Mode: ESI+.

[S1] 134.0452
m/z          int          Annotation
56.0500      32
57.0340      87           C3H5O+ (CH3NO3 lost)
69.0338      64
70.0654      324
71.0494      39
73.0287      202          C3H5O2+ (CH3NO2 lost)
74.0239      1000         C2H4NO2+ (C2H4O2 lost)
74.0603      97
79.0211      53
85.0285      47
86.0965      34
87.0264      34
87.0998      82
88.0393      665          C3H6NO2+ (CH2O2 lost)
88.0757      59
93.0184      109          C2H5O4+ (C2H3N lost)
98.0601      116
100.0243     55
101.0084     95
102.0240     77
102.0914     347
111.0291     52
113.0085     34
116.0344     77           C4H6NO3+ (H2O lost)
116.0708     250
119.0192     110
124.0246     158
131.0192     75
134.0451     56           C4H8NO4+ precursor
Assignment: [M+H]+ of C4H7NO4; a weak lead is Aspartic acid, NC(CC(=O)O)C(=O)O or something close to it. (p = 0.69). Retention time: 0.2 min.
Candidates for C4H7NO4 [M+H]+, with the chance of each: Aspartic acid, NC(CC(=O)O)C(=O)O, p=0.33 | other, p=0.67

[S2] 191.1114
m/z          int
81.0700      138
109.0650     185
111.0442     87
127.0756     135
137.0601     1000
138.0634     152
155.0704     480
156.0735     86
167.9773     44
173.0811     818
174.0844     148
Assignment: Ion C8H16NO4+, likely [M+NH4]+ of C8H12O4; structure open. The selected precursor is its M+1 isotope peak. (p = 0.83). Retention time: 1.5 min.

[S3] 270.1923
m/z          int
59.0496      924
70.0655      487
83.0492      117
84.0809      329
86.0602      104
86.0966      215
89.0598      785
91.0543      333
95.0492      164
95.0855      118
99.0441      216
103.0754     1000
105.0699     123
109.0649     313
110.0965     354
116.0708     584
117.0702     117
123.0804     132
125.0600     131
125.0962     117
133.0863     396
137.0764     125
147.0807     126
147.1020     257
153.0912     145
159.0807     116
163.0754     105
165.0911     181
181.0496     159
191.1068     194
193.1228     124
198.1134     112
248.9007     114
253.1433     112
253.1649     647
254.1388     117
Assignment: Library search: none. No formula scored well. Losses from the precursor: NH3 to 253.1649. Low-mass fragments fit 110.0965 C7H12N+, 105.0699 C8H9+, 95.0855 C7H11+, 91.0543 C7H7+, 86.0966 C5H12N+, 84.0809 C5H10N+, 70.0655 C4H8N+, 59.0496 C3H7O+. Retention time: 2.2 min.

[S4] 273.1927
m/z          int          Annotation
70.0655      237          C4H8N+
74.0967      128          C4H12N+
83.0494      98           C5H7O+
84.0809      182          C5H10N+
86.0602      786          C4H8NO+
95.0492      169          C6H7O+
97.0649      138          C6H9O+
99.0441      170          C5H7O2+
101.0599     162          C5H9O2+
109.0650     173          C7H9O+
111.0444     90           C6H7O2+
112.0759     156          C6H10NO+
115.0868     137          C5H11N2O+
116.0709     218          C5H10NO2+
123.0807     102          C8H11O+
127.0756     168          C7H11O2+
137.0967     100          C9H13O+
142.0502     93           C6H8NO3+
151.1119     91           C10H15O+
153.0913     165          C9H13O2+
155.0702     147          C8H11O3+
158.0925     306          C6H12N3O2+
159.0765     246          C6H11N2O3+
175.1122     92
175.1192     262          C6H15N4O2+ (C6H10O lost)
175.1445     98           C8H19N2O2+ (C4H6N2O lost)
179.1071     164
213.1604     107          C11H21N2O2+ (CH4N2O lost)
214.1440     117          C11H20NO3+ (CH5N3 lost)
221.1172     243
239.0916     126
239.1277     262
241.1048     145
256.1538     94
256.1657     181          C12H22N3O3+ (NH3 lost)
273.1925     1000         C12H25N4O3+ precursor
Assignment: Ion C12H25N4O3+, likely [M+H]+ of C12H24N4O3; structure open. Likely class: Carboxylic acids and derivatives. This scan alone may not settle the call. (p = 0.82). Retention time: 2.2 min.
Candidates for C12H24N4O3 [M+H]+, with the chance of each: Arg-C6:0, CCCCCC(=O)NC(CCCNC(=N)N)C(=O)O (in silico), p=0.13 | other, p=0.87

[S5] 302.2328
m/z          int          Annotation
58.0418      79
59.0496      46           C3H7O+
73.0287      244          C3H5O2+
80.0546      186
87.0441      74           C4H7O2+
89.0598      1000
90.0631      43
101.0598     53           C5H9O2+
102.0676     152
124.0810     60
133.0863     443
155.0993     31
164.0706     119
177.1124     111
182.0815     33
Assignment: Best ion formula, uncertain: C16H32NO4+. (p = 0.78). Retention time: 2.7 min.

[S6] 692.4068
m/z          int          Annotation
55.0546      89           C4H7+
69.0338      207          C4H5O+
70.0655      107
72.0811      81
79.0544      162          C6H7+
81.0337      207          C5H5O+
83.0493      280          C5H7O+
86.0965      140
87.0442      303          C4H7O2+
89.0597      1000         C4H9O2+
91.0542      68           C7H7+
91.8875      64
91.8902      70
93.0700      77           C7H9+
95.0493      133          C6H7O+
97.0648      65           C6H9O+
99.0443      283          C5H7O2+
105.0701     144          C8H9+
107.0492     73           C7H7O+
109.0648     72           C7H9O+
111.0442     268          C6H7O2+
125.0603     65           C7H9O2+
129.0705     79           C10H9+
131.0857     70           C10H11+
133.0862     574          C6H13O3+
135.1152     74
155.0706     144          C8H11O3+
180.1021     73           C10H14NO2+
184.0879     67
197.9913     68
253.2854     73
324.1190     66
601.5468     65
635.2932     71
640.4254     82
674.3019     65
Assignment: Ion C30H62NO16+, likely [M+NH4]+ of C30H58O16; structure open. (p = 0.89). Retention time: 2.8 min.
Candidates for C30H58O16 [M+NH4]+, with the chance of each: OCCOCCOCCOCCOCCOCCOC1COC2C(OCCOCCOCCOCCOCCOCCO)COC12 (in silico), p=0.13 | O=C(O)CCCCC(=O)OCCOCCOCCOCCOCCOCCOCCOCCOCCOCCOCCOCCO, p=0.05 | O=C(CCCCC(=O)OCCOCCOCCOCCOCCOCCO)OCCOCCOCCOCCOCCOCCO (in silico), p=0.03 | other, p=0.79

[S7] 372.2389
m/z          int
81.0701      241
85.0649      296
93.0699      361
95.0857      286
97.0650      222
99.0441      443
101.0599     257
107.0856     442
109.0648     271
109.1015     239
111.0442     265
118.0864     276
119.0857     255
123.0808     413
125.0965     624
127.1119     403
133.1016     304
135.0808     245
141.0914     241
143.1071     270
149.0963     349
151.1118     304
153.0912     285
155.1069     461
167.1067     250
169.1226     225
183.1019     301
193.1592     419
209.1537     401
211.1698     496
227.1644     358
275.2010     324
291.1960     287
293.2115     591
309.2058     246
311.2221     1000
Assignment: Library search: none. Ranked ion formulas (unconfirmed): C19H34NO6+ 0.69. Under C19H34NO6+: fragment formulas: 311.2221 C18H31O4+, 309.2058 C18H29O4+, 293.2115 C18H29O3+, 291.1960 C18H27O3+, 275.2010 C18H27O2+, 227.1644 C13H23O3+, 211.1698 C13H23O2+, 209.1537 C13H21O2+, 193.1592 C13H21O+, 183.1019 C10H15O3+, 169.1226 C10H17O2+, 167.1067 C10H15O2+, 155.1069 C9H15O2+, 153.0912 C9H13O2+, 151.1118 C10H15O+, 149.0963 C10H13O+, 143.1071 C8H15O2+, 141.0914 C8H13O2+, 135.0808 C9H11O+, 133.1016 C10H13+, 127.1119 C8H15O+, 125.0965 C8H13O+, 123.0808 C8H11O+, 119.0857 C9H11+, 111.0442 C6H7O2+, 109.1015 C8H13+, 109.0648 C7H9O+, 107.0856 C8H11+, 101.0599 C5H9O2+, 99.0441 C5H7O2+, 97.0650 C6H9O+, 95.0857 C7H11+, 93.0699 C7H9+, 85.0649 C5H9O+, 81.0701 C6H9+. Retention time: 3.5 min.

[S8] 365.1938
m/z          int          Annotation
71.0494      38           C4H7O+
81.0701      64           C6H9+
85.0650      49           C5H9O+
93.0699      53           C7H9+
95.0492      52           C6H7O+
95.0856      100          C7H11+
99.0442      155          C5H7O2+
105.0700     38           C8H9+
107.0857     73           C8H11+
109.0650     72           C7H9O+
109.1014     59           C8H13+
111.0805     41           C7H11O+
119.0858     48           C9H11+
121.1014     41           C9H13+
123.0418     51           C5H8NaO2+
123.0807     71           C8H11O+
123.1171     39           C9H15+
127.0756     50           C7H11O2+
133.1015     41           C10H13+
135.0808     39           C9H11O+
151.0755     48           C9H11O2+
151.1120     37           C10H15O+
155.1069     43           C9H15O2+
159.1168     39           C12H15+
165.0911     102          C10H13O2+
167.1070     41           C10H15O2+
180.1021     87
181.1057     68
183.1021     70           C10H15O3+
195.0999     51           C9H16NaO3+
199.1333     52           C11H19O3+
211.1445     66
267.1576     64           C13H24NaO4+ (C5H6O2 lost)
347.1837     61           C18H28NaO5+ (H2O lost)
349.2000     57
365.1938     1000         C18H30NaO6+ precursor
Assignment: Best ion formula, uncertain: C18H30NaO6+. (p = 0.63). Retention time: 3.6 min.

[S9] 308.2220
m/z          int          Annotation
57.0704      111          C4H9+
67.0546      123          C5H7+
69.0703      112          C5H9+
71.0858      343          C5H11+
79.0545      84           C6H7+
81.0700      171          C6H9+
83.0855      83           C6H11+
85.0650      73           C5H9O+
85.1013      255          C6H13+
89.0599      172
90.9767      96
91.8885      104
93.0698      87           C7H9+
95.0857      116          C7H11+
97.0651      90           C6H9O+
99.0806      138          C6H11O+
103.0756     66           C5H11O2+
107.0857     125          C8H11+
109.1015     142          C8H13+
120.0890     70
121.1014     88           C9H13+
131.0857     74           C10H11+
139.1120     84           C9H15O+
151.0966     276
153.0546     73           C8H9O3+
165.0909     83           C10H13O2+
193.1229     144          C12H17O2+
245.0838     105
245.1908     71           C17H25O+ (CH5NO2 lost)
263.0945     427
268.1000     100
280.2271     140          C17H30NO2+ (CO lost)
286.1103     213
290.2111     150          C18H28NO2+ (H2O lost)
291.1954     233          C18H27O3+ (NH3 lost)
308.2217     1000         C18H30NO3+ precursor
Assignment: Best ion formula, uncertain: C18H30NO3+. (p = 0.85). Retention time: 5.1 min.

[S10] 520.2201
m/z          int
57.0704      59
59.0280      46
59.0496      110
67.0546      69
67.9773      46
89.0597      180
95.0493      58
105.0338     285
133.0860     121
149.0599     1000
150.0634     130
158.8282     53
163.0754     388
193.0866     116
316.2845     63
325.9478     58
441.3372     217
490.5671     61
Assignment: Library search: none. No formula scored well. Low-mass fragments fit 133.0860 C6H13O3+, 95.0493 C6H7O+, 89.0597 C4H9O2+, 67.0546 C5H7+, 59.0496 C3H7O+, 57.0704 C4H9+. Retention time: 5.2 min.

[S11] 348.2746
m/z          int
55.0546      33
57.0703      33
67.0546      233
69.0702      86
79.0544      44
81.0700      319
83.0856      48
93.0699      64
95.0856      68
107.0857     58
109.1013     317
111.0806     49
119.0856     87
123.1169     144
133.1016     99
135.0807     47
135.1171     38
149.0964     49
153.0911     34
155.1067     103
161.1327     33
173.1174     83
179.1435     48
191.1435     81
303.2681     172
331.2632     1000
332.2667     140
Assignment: Best ion formula, uncertain: C18H38NO5+. This ion alone may not settle the call. Some main peaks are unassigned, so the spectrum may be mixed. Retention time: 5.2 min.

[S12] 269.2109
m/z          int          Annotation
55.0183      113          C3H3O+
55.0547      84           C4H7+
57.0340      63           C3H5O+
57.0704      73           C4H9+
67.0546      148          C5H7+
69.0702      103          C5H9+
71.0858      77           C5H11+
79.0545      46           C6H7+
81.0700      216          C6H9+
83.0856      106          C6H11+
85.1013      89           C6H13+
91.8884      55
93.0700      125          C7H9+
95.0855      217          C7H11+
97.0651      48           C6H9O+
97.1012      96           C7H13+
98.9842      565
99.0804      65           C6H11O+
100.9886     107
107.0855     101          C8H11+
109.1013     142          C8H13+
113.0963     72           C7H13O+
121.1015     81           C9H13+
123.1171     73           C9H15+
125.0963     197          C8H13O+
135.1172     98           C10H15+
141.1277     149          C9H17O+
149.0963     45
155.1068     1000         C9H15O2+
156.1103     105
167.0852     49
215.1796     60           C16H23+ (3 H2O lost)
223.2057     142          C15H27O+ (CH2O2 lost)
224.2091     49
233.1895     61           C16H25O+ (2 H2O lost)
251.2005     172          C16H27O2+ (H2O lost)
Assignment: A weak lead: FA 16:2;O, C16H28O3, [M+H]+. (p = 0.53). Retention time: 5.3 min.

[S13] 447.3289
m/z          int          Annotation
55.0548      107          C4H7+
57.0704      420          C4H9+
58.0530      37
59.0496      98           C3H7O+
69.0702      485          C5H9+
71.0858      366          C5H11+
73.0288      78           C3H5O2+
81.0700      82           C6H9+
83.0857      193          C6H11+
85.1013      207          C6H13+
87.0442      219          C4H7O2+
89.0598      1000         C4H9O2+
90.0632      88
97.1013      228          C7H13+
102.0677     75
103.0391     165          C4H7O3+
105.0340     62           C7H5O+
111.1170     271          C8H15+
123.1172     64           C9H15+
124.0807     57
125.1328     114          C9H17+
131.0704     55           C6H11O3+
133.0863     705          C6H13O3+
149.0600     109
163.0751     67
164.1050     61
177.1121     95           C8H17O4+
179.1215     50
221.1380     77           C10H21O5+
229.1593     63
340.2088     58
395.2943     119
413.3058     320
414.3061     58
Assignment: Best ion formula, uncertain: C22H48NaO7+. This ion alone may not settle the call. (p = 0.71). Retention time: 5.6 min.

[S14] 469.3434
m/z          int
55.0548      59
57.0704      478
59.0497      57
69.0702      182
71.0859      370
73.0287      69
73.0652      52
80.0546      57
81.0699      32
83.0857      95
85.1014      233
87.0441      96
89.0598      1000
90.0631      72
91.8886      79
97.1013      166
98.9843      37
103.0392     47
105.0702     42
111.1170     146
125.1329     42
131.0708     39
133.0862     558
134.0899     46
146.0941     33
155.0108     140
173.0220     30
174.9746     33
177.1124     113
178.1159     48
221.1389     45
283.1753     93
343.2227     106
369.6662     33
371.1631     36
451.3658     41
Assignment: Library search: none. No formula scored well. Low-mass fragments fit 133.0862 C6H13O3+, 111.1170 C8H15+, 97.1013 C7H13+, 89.0598 C4H9O2+, 87.0441 C4H7O2+, 85.1014 C6H13+, 83.0857 C6H11+, 73.0652 C4H9O+, 73.0287 C3H5O2+, 71.0859 C5H11+, 69.0702 C5H9+, 59.0497 C3H7O+, 57.0704 C4H9+, 55.0548 C4H7+. Retention time: 5.6 min.

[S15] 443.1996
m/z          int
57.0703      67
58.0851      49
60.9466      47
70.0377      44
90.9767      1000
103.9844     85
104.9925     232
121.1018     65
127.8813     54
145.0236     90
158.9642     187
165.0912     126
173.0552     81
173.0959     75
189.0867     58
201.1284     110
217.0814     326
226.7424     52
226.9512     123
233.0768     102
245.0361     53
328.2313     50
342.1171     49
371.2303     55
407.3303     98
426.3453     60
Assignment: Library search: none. No formula scored well. Low-mass fragments fit 173.0959 C12H13O+, 165.0912 C10H13O2+, 121.1018 C9H13+, 57.0703 C4H9+. Retention time: 6.5 min.

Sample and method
Organism or sample type: Homo sapiens
Instrument: Q Exactive
Study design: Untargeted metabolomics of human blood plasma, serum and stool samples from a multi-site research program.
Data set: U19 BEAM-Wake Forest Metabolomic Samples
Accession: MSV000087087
